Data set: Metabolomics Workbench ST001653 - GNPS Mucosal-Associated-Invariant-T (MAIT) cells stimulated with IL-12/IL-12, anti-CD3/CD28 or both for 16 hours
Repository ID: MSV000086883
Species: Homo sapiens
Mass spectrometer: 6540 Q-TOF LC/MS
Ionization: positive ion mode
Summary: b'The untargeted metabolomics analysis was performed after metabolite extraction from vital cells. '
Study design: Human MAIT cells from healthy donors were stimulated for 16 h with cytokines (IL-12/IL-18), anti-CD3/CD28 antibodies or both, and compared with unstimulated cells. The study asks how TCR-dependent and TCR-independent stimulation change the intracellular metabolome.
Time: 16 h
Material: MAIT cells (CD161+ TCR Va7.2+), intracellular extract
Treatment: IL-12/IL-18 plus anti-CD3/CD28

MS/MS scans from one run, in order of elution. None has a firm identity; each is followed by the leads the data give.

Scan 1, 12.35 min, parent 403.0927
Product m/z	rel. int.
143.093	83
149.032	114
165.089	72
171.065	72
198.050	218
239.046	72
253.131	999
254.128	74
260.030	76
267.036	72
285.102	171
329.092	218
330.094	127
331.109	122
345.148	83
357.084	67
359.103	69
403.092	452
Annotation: Ion formula probably C17H20N2NaO6S+. Another ion of the same compound would help confirm this.
Assigned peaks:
  m/z 403.092 C17H20N2NaO6S+ (precursor)
  m/z 359.103 C16H20N2NaO4S+ loss of CO2
  m/z 330.094 C15H17NNaO6+ loss of C2H3NS
  m/z 329.092 C15H18N2NaO3S+ loss of C2H2O3
  m/z 285.102 C14H18N2NaOS+ loss of C3H2O5
  m/z 267.036 C12H8N2NaO4+ loss of C5H12O2S
  m/z 253.131 C14H18N2NaO+ loss of C3H2O5S
  m/z 171.065 C8H11O4+
  m/z 165.089 C8H14NaO2+
  m/z 149.032 C5H6N2NaO2+

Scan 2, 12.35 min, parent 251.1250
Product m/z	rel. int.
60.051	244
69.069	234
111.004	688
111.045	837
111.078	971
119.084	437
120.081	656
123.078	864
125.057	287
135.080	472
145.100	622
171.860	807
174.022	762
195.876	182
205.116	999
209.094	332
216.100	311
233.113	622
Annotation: Precursor loses H2O to 233.113, C5H8O4 to 119.084. Small ions: 145.100 C11H13+, 69.069 C5H9+. Formula: undetermined. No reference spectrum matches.

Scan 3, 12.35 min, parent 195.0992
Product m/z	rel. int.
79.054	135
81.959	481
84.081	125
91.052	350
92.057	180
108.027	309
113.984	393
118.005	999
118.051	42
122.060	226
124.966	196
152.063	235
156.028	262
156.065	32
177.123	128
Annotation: Small ions: 122.060 C7H8NO+. Formula: undetermined. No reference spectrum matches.

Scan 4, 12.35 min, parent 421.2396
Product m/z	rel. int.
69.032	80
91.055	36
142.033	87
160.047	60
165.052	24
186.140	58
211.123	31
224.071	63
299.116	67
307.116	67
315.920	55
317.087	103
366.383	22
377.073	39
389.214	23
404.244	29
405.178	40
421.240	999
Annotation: Ion formula probably C18H38NaO9+. Another ion of the same compound would help confirm this.

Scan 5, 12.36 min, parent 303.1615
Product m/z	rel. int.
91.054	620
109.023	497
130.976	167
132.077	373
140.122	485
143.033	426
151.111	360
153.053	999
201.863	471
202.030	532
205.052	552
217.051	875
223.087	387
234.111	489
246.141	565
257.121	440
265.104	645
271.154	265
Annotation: Precursor loses C2H6O to 257.121. Small ions: 91.054 C7H7+. Formula: undetermined. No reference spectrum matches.

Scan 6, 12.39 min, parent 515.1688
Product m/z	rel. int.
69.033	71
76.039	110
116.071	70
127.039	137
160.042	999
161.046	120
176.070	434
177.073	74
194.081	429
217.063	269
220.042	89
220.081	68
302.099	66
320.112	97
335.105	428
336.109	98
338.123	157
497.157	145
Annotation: Precursor loses H2O to 497.157, C6H12O6 to 335.105. Small ions: 127.039 C6H7O3+, 116.071 C5H10NO2+, 76.039 C2H6NO2+. Tentative formulas, best first: C22H31N2O10S+, score 0.22. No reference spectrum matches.

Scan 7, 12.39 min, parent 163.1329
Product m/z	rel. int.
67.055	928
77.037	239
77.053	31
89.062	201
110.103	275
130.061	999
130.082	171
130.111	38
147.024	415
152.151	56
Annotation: Ion formula probably C8H19O3+. Much of the strong signal is not assigned to this ion.

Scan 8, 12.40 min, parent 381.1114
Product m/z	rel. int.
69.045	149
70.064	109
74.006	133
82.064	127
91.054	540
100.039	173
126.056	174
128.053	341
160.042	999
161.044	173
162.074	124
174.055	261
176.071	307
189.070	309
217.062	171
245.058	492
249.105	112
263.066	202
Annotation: Ion formula probably C17H21N2O6S+. A better scan would help confirm this.
Assigned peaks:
  m/z 263.066 C12H11N2O5+ loss of C5H10OS
  m/z 249.105 C13H17N2OS+ loss of C4H4O5
  m/z 245.058 C9H13N2O4S+ loss of C8H8O2
  m/z 217.062 C11H9N2O3+ loss of C6H12O3S
  m/z 176.071 C10H10NO2+
  m/z 174.055 C10H8NO2+
  m/z 160.042 C6H10NO2S+
  m/z 128.053 C6H10NS+
  m/z 100.039 C4H6NO2+
  m/z 91.054 C7H7+
  m/z 82.064 C5H8N+
  m/z 74.006 C2H4NS+
  m/z 69.045 C3H5N2+

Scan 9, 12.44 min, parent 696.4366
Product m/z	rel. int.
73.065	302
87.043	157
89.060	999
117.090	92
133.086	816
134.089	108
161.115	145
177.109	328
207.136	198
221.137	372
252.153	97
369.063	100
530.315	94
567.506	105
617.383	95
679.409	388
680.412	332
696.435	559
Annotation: [M+NH4]+ of C30H62O16, probably HO-PEG15-OH, OCCOCCOCCOCCOCCOCCOCCOCCOCCOCCOCCOCCOCCOCCOCCO. Class: Organooxygen compounds.
Assigned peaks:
  m/z 696.435 C30H66NO16+ (precursor)
  m/z 679.409 C30H63O16+ loss of NH3
  m/z 221.137 C10H21O5+
  m/z 133.086 C6H13O3+
  m/z 117.090 C6H13O2+
  m/z 89.060 C4H9O2+
  m/z 73.065 C4H9O+
Possible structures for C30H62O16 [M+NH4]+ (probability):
  HO-PEG15-OH, OCCOCCOCCOCCOCCOCCOCCOCCOCCOCCOCCOCCOCCOCCOCCO: 71%
  something else: 29%

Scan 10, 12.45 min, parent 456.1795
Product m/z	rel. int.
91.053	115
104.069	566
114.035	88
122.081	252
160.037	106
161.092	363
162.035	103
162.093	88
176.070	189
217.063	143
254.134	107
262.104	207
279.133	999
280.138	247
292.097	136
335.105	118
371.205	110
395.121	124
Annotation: Small ions: 161.092 C6H13N2O3+, 122.081 C4H12NO3+. Formula: undetermined. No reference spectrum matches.

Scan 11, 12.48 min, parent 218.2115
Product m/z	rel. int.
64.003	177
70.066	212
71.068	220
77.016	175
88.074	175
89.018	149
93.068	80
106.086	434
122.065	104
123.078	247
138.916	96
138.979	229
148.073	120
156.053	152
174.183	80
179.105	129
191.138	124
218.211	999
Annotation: Composition C12H28NO2+; not identified further. Much of the strong signal is not assigned to this ion.

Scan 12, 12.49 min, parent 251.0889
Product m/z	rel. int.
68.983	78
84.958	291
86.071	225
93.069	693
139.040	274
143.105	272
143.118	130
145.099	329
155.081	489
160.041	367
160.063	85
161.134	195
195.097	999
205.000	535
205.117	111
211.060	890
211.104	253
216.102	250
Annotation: Small ions: 93.069 C7H9+, 86.071 C3H8N3+. Formula: undetermined. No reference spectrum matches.

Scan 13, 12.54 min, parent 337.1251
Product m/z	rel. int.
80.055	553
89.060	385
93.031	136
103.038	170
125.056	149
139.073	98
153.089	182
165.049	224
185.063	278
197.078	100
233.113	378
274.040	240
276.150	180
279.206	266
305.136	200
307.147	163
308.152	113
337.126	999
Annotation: Small ions: 103.038 C4H7O3+, 89.060 C4H9O2+. Formula: undetermined. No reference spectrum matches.

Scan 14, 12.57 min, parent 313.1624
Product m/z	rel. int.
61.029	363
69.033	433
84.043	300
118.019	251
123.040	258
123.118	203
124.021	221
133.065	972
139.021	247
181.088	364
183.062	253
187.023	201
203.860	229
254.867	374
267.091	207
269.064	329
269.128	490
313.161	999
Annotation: Small ions: 123.118 C9H15+, 61.029 C2H5O2+. Formula: undetermined. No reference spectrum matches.

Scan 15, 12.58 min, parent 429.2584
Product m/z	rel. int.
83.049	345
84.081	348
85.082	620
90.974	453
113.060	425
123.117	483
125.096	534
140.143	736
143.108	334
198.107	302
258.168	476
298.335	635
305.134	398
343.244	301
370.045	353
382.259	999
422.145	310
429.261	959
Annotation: Small ions: 140.143 C9H18N+, 123.117 C9H15+, 113.060 C6H9O2+, 84.081 C5H10N+. Formula: undetermined. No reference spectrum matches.

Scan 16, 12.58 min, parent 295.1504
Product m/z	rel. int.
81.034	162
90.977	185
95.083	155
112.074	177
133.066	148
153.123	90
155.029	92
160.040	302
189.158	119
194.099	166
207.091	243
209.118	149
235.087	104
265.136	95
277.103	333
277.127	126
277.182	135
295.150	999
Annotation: Small ions: 81.034 C5H5O+. Formula: undetermined. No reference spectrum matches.

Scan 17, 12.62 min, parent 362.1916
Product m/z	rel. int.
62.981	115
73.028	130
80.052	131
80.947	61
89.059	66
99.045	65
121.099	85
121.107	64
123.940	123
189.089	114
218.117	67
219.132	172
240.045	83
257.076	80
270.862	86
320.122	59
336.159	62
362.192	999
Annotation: Small ions: 99.045 C5H7O2+, 73.028 C3H5O2+. Formula: undetermined. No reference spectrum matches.

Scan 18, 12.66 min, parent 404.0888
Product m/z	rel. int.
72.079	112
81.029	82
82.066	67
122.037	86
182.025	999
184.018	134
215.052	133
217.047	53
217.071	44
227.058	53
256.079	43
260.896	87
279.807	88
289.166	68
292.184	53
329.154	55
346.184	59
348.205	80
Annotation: Tentative formulas, best first: C16H17F3N3O4S+, score 0.94. If right, neutral C16H16F3N3O4S, [M+H]+. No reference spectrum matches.

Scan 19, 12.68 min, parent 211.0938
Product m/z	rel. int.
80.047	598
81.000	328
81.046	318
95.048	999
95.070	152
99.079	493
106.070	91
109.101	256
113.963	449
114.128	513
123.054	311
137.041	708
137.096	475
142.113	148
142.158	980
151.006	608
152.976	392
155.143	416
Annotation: Small ions: 109.101 C8H13+. Formula: undetermined. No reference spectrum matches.

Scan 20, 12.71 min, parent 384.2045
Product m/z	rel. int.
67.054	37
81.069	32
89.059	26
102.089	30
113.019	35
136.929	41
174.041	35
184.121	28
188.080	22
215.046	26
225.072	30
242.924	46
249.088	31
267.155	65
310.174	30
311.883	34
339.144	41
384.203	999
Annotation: Small ions: 89.059 C4H9O2+, 67.054 C5H7+. Formula: undetermined. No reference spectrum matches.

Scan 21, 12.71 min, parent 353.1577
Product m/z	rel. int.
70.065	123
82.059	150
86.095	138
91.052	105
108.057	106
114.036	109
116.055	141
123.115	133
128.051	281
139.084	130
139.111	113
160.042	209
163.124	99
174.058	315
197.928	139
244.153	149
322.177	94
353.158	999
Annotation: Small ions: 70.065 C4H8N+. Formula: undetermined. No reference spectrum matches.

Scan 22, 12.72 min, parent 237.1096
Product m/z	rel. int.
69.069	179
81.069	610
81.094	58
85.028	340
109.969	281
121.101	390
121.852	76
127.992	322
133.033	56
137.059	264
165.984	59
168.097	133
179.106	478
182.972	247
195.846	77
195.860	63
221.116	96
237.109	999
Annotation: Small ions: 121.101 C9H13+, 85.028 C4H5O2+, 81.069 C6H9+, 69.069 C5H9+. Formula: undetermined. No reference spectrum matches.

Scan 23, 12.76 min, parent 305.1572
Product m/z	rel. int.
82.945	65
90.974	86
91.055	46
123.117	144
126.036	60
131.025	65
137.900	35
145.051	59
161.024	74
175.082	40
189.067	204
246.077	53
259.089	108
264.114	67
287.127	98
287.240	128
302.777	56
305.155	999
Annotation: Small ions: 123.117 C9H15+, 91.055 C7H7+. Formula: undetermined. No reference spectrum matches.

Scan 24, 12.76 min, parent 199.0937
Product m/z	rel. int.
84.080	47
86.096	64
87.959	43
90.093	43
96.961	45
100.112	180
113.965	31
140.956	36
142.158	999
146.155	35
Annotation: Formula: undetermined. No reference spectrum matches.

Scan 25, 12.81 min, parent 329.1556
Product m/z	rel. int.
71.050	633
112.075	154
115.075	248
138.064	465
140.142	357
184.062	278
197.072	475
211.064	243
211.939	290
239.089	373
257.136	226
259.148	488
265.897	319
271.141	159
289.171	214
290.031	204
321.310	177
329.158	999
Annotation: Small ions: 140.142 C9H18N+, 71.050 C4H7O+. Formula: undetermined. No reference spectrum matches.
